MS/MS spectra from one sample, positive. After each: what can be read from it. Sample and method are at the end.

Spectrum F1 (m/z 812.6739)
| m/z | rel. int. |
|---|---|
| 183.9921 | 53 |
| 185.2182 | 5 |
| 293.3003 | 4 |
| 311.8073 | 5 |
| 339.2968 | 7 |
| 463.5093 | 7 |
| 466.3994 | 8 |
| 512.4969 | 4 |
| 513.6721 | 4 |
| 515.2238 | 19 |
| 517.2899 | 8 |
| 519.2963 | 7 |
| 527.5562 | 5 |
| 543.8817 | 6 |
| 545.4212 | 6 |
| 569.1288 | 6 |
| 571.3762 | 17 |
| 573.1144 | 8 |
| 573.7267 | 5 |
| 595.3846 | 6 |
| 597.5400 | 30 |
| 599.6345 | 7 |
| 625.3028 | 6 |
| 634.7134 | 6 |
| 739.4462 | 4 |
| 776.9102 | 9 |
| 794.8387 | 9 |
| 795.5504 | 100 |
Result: Ion formula probably C51H90NO6+. A better scan would help confirm this. Much of the strong signal is not assigned to this ion. Eluted at 1107 s.

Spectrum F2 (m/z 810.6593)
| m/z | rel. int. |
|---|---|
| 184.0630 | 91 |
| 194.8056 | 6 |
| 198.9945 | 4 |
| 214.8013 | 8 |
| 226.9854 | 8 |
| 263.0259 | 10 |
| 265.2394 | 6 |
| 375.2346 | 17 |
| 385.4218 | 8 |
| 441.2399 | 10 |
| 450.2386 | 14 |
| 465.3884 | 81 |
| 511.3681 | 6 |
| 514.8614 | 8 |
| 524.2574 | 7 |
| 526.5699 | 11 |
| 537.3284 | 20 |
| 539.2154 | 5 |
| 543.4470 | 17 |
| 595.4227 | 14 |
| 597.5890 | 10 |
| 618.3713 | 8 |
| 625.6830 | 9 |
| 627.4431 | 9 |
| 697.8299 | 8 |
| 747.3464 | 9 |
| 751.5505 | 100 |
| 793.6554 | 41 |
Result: Ion formula probably C51H88NO6+. Much of the strong signal is not assigned to this ion. Eluted at 1109 s.

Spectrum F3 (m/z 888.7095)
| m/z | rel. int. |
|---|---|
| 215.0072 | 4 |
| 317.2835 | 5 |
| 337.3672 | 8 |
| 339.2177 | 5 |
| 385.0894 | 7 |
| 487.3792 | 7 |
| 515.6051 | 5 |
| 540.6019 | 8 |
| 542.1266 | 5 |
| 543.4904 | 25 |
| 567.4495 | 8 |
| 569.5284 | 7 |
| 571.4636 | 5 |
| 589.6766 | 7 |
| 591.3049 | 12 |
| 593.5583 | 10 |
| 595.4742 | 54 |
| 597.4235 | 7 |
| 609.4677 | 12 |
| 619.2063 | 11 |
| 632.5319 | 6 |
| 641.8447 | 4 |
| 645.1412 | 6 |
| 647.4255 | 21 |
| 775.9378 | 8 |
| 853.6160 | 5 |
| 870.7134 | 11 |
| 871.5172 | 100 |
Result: Ion formula probably C57H94NO6+. Much of the strong signal is not assigned to this ion. Eluted at 1117 s.

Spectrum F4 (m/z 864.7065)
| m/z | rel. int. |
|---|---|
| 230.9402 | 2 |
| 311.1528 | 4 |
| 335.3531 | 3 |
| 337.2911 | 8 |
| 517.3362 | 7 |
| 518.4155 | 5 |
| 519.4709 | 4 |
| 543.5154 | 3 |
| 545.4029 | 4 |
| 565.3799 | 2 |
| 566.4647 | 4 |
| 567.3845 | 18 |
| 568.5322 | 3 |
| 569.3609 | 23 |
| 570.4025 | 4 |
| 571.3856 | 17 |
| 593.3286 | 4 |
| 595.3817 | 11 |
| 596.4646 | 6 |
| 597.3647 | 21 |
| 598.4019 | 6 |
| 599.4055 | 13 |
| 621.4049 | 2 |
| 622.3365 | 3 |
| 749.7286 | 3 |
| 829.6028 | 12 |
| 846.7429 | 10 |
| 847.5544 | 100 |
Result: Ion formula probably C55H94NO6+. A better scan would help confirm this. Much of the strong signal is not assigned to this ion. Eluted at 1121 s.

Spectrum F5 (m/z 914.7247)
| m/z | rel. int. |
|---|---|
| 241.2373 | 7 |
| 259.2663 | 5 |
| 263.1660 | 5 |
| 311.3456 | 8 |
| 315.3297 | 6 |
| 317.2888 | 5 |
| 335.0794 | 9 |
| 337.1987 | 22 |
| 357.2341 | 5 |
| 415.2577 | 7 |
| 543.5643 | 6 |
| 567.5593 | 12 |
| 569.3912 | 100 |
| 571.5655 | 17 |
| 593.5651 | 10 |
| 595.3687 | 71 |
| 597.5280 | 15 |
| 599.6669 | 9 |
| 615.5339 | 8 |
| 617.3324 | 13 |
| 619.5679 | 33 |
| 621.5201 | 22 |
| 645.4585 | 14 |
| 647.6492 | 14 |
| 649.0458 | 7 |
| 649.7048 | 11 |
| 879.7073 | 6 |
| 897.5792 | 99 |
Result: Ion formula probably C59H96NO6+. A better scan would help confirm this. Eluted at 1131 s.
Fragment ions: 263.1660 = C16H23O3+; 337.1987 = C19H29O5+; 571.5655 = C36H75O4+; 593.5651 = C42H73O+; 597.5280 = C40H69O3+; 615.5339 = C40H71O4+; 619.5679 = C40H75O4+; 621.5201 = C42H69O3+; 647.6492 = C47H83+

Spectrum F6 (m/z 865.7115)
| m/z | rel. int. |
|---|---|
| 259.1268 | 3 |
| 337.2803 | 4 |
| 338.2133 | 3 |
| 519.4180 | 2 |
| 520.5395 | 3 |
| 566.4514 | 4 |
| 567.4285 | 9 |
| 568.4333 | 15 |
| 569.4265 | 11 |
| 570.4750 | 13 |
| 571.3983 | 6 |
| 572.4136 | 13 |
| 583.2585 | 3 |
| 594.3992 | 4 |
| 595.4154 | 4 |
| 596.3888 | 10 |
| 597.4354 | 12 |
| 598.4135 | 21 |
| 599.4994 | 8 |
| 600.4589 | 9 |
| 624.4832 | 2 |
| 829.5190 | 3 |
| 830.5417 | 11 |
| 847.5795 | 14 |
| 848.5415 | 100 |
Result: Ion formula probably C55H94NO6+. The selected precursor is its M+1 isotope peak. Eluted at 1133 s.

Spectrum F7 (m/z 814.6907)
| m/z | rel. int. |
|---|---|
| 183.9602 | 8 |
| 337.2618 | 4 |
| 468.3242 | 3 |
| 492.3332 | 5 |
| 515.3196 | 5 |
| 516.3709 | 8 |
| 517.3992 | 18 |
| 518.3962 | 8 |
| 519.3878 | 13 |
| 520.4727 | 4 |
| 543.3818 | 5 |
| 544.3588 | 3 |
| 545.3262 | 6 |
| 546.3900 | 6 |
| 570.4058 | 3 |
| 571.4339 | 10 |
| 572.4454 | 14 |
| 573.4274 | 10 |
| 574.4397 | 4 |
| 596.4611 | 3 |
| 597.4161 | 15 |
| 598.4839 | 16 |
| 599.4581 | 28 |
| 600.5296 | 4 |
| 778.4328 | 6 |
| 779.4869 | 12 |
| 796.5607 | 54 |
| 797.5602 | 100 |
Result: Ion formula probably C51H92NO6+. A better scan would help confirm this. Much of the strong signal is not assigned to this ion. Eluted at 1134 s.

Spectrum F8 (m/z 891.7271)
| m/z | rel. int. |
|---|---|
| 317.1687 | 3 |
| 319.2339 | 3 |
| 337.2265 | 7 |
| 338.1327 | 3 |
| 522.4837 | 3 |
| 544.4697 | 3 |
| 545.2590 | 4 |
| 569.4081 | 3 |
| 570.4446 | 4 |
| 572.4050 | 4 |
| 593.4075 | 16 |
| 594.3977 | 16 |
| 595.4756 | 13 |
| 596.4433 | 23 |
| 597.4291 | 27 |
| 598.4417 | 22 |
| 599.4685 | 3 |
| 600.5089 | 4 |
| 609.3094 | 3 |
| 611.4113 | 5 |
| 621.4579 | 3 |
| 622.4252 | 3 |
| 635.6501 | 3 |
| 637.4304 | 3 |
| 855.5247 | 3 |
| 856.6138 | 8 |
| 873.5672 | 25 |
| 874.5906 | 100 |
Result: Ion formula probably C57H96NO6+. The selected precursor is its M+1 isotope peak. Eluted at 1140 s.

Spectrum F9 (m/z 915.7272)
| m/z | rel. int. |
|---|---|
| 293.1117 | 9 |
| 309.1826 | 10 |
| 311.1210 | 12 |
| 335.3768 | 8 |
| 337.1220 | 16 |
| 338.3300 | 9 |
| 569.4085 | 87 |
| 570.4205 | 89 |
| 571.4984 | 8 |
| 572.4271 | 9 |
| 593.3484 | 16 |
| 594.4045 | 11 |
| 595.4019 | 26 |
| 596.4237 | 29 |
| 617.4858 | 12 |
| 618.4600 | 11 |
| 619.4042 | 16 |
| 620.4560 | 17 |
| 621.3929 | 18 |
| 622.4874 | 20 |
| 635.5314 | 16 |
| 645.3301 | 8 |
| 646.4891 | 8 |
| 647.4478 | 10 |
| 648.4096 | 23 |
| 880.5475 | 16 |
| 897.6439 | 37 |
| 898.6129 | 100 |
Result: Ion formula probably C59H96NO6+. The selected precursor is its M+1 isotope peak. Eluted at 1141 s.

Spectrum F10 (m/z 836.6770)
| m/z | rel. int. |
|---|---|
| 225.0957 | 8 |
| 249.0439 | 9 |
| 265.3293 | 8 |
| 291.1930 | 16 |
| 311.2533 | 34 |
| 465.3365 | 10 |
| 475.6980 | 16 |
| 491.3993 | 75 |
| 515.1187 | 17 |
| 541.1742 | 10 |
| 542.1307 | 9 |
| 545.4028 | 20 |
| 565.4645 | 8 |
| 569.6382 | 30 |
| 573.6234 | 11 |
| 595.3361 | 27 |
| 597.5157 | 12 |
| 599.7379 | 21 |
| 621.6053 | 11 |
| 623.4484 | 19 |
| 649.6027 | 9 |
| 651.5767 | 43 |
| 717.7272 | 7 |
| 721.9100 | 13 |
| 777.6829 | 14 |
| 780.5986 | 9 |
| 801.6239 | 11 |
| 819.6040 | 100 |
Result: Ion formula probably C53H90NO6+. A better scan would help confirm this. Much of the strong signal is not assigned to this ion. Eluted at 1146 s.

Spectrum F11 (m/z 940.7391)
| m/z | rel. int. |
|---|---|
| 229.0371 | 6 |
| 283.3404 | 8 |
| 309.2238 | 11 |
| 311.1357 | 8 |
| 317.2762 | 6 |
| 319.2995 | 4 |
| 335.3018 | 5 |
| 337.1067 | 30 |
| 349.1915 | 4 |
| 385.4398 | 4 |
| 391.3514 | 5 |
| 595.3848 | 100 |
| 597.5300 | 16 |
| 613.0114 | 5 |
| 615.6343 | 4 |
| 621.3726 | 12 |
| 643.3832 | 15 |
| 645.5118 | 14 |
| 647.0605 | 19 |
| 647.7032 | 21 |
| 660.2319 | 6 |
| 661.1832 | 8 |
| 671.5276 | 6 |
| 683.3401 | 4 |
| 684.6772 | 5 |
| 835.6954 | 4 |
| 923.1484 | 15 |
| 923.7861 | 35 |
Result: Ion formula probably C61H98NO6+. Eluted at 1148 s.
Fragment ions: 309.2238 = C22H29O+; 319.2995 = C22H39O+; 337.1067 = C20H17O5+; 645.5118 = C40H69O6+; 671.5276 = C42H71O6+

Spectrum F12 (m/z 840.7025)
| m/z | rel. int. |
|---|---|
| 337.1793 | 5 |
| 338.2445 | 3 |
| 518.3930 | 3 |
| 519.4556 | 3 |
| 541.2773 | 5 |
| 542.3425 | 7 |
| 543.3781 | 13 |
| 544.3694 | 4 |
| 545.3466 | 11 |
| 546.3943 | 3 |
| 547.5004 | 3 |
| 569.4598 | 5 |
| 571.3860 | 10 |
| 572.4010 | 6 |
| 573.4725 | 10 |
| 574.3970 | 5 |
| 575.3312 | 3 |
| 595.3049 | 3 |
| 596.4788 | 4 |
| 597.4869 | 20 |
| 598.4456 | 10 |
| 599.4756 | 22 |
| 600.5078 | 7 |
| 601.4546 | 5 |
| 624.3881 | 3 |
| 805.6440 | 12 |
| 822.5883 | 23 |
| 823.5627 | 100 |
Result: Ion formula probably C53H94NO6+. Much of the strong signal is not assigned to this ion. Eluted at 1149 s.

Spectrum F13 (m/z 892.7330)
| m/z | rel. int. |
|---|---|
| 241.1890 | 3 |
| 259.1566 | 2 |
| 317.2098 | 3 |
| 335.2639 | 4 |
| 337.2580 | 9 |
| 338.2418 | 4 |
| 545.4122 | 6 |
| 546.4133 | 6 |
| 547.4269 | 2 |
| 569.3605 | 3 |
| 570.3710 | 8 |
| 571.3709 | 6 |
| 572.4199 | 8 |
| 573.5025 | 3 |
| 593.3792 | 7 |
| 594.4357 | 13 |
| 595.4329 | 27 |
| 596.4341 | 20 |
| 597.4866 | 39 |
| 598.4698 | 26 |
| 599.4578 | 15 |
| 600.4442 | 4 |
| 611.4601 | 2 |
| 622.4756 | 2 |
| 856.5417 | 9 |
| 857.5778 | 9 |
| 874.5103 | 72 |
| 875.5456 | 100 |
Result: Ion formula probably C57H98NO6+. Much of the strong signal is not assigned to this ion. Eluted at 1160 s.

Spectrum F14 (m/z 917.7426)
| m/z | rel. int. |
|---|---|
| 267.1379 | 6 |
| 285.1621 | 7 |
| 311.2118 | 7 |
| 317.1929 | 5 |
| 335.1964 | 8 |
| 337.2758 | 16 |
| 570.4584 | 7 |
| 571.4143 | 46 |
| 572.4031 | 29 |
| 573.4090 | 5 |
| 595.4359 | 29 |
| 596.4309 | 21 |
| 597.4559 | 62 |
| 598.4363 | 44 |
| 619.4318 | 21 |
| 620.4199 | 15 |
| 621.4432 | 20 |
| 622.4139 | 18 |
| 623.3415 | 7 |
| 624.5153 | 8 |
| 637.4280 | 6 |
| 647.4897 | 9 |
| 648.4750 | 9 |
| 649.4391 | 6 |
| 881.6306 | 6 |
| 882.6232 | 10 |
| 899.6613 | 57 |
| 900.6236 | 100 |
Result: Ion formula probably C59H98NO6+. The selected precursor is its M+1 isotope peak. Eluted at 1162 s.

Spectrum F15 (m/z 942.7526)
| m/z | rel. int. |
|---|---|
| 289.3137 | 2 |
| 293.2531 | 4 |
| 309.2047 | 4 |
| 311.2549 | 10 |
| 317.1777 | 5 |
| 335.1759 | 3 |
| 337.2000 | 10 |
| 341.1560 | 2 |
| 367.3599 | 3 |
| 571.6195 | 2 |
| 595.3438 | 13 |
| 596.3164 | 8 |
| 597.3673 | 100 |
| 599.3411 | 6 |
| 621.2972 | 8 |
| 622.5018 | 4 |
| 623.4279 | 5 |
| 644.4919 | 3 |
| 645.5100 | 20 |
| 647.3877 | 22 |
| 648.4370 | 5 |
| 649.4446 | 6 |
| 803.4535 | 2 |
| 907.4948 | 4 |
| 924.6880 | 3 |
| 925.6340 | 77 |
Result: Ion formula probably C61H100NO6+. Much of the strong signal is not assigned to this ion. Eluted at 1168 s.

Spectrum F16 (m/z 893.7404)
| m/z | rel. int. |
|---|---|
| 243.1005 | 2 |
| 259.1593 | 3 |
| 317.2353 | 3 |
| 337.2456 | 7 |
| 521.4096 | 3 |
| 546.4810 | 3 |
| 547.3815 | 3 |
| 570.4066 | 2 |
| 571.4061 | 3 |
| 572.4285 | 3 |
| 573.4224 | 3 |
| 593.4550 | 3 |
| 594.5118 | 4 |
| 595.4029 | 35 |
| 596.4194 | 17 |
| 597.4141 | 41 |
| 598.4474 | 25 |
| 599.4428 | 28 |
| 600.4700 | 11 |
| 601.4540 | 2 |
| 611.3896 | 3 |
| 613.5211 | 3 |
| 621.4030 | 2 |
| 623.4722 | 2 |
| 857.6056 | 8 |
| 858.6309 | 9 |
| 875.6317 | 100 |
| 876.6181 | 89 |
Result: Ion formula probably C57H98NO6+. The selected precursor is its M+1 isotope peak. Eluted at 1173 s.

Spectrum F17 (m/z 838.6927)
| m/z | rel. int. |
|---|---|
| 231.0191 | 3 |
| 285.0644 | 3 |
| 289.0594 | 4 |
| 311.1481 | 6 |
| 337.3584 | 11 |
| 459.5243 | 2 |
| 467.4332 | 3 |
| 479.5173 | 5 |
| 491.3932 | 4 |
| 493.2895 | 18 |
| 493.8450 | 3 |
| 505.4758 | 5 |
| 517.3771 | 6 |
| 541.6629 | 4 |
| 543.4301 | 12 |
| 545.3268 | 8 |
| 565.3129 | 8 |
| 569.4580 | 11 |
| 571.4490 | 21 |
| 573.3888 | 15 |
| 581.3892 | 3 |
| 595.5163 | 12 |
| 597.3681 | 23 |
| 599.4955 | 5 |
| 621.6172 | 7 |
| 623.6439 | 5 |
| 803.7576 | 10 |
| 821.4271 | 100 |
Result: Ion formula probably C53H92NO6+. A better scan would help confirm this. Much of the strong signal is not assigned to this ion. Eluted at 1175 s.

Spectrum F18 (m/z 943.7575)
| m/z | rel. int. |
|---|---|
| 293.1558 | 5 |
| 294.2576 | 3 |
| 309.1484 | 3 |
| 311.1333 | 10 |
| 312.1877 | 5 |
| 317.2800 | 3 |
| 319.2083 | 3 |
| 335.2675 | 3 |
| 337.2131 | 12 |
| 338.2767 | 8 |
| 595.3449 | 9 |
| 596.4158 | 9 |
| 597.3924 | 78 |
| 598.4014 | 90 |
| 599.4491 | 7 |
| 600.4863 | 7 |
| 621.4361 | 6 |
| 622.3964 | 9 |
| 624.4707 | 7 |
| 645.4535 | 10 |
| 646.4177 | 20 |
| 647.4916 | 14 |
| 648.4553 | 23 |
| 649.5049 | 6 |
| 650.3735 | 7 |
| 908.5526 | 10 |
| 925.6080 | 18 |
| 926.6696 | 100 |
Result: Ion formula probably C61H100NO6+. The selected precursor is its M+1 isotope peak. Eluted at 1176 s.

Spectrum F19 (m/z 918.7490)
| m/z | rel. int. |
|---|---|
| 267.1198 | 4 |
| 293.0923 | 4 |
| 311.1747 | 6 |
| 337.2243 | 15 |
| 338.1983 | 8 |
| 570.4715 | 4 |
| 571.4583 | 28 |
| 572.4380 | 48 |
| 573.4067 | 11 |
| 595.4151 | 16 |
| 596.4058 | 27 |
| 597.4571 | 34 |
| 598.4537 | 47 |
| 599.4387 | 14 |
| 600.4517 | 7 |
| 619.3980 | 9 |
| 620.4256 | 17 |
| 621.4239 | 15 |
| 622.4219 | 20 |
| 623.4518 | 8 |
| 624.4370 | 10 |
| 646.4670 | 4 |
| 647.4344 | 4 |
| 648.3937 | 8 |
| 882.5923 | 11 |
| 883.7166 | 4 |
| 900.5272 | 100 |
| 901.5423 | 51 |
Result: Ion formula probably C59H100NO6+. A better scan would help confirm this. Eluted at 1177 s.
Fragment ions: 338.1983 = C18H28NO5+; 597.4571 = C38H61O5+; 620.4256 = C39H58NO5+; 883.7166 = C59H95O5+

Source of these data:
Species: Mus musculus
Mass spectrometer: LTQ-FT Thermo Scientific
Preparation in this study: Lipid droplets isolated from mouse liver, lipids extracted, diluted 1:50 for TG and 1:3 for phospholipids; reverse-phase C18 UHPLC (Hypersil GOLD) with positive ESI on LTQ-FT Ultra.
Study design: Lipid droplets were isolated from hepatocytes of mice that were fed normal chow, fasted, or fed a high-fat diet. Lipidomic profiles of triacylglycerols and phospholipids were compared to see how nutritional stress changes the lipid droplet lipidome.
Material: hepatocyte lipid droplets
Treatment: fasted, normal chow diet
Method: phospholipid positive mode LC-MS, FT-ICR
Genotype: wild type
Project: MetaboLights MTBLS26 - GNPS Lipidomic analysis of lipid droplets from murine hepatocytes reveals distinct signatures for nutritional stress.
